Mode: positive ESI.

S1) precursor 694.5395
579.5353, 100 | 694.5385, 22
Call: Ion formula probably C37H77NO8P+. Another ion of the same compound would help confirm this. tR 691 s.

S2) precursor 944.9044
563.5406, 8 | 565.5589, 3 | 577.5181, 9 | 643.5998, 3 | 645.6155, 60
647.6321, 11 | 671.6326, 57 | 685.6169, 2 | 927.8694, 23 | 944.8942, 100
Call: Ion formula probably C61H118NO5+. tR 687 s.

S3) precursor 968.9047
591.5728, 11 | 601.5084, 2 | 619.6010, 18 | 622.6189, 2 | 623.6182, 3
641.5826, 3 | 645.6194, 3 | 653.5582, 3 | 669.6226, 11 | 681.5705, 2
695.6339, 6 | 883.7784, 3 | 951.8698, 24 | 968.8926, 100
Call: Ion formula probably C63H118NO5+. Another ion of the same compound would help confirm this. tR 678 s.

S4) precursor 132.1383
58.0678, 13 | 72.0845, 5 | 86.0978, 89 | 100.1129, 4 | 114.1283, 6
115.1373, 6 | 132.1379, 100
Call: Ion formula probably C7H18NO+. The call may need more than this one scan. tR 697 s.

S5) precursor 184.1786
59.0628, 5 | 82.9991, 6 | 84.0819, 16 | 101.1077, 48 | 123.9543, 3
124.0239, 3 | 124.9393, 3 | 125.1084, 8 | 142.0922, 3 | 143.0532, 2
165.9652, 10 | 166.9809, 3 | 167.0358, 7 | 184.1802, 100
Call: Peaks explained: 125.1084 C7H13N2+, 101.1077 C5H13N2+. Ion formula probably C10H22N3+. tR 707 s.

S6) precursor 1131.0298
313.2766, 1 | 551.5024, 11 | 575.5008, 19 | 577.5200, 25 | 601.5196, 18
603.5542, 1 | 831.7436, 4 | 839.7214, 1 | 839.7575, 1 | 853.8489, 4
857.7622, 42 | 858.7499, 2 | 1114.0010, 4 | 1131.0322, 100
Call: Likely formula C71H132O8 ([M+NH4]+, ion C71H136NO8+). tR 678 s.

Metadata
Source: Mus musculus
Sample: genotype: wild type; treatment: palmitate + oleate; material: macrophages; method: QTOF positive mode
Title: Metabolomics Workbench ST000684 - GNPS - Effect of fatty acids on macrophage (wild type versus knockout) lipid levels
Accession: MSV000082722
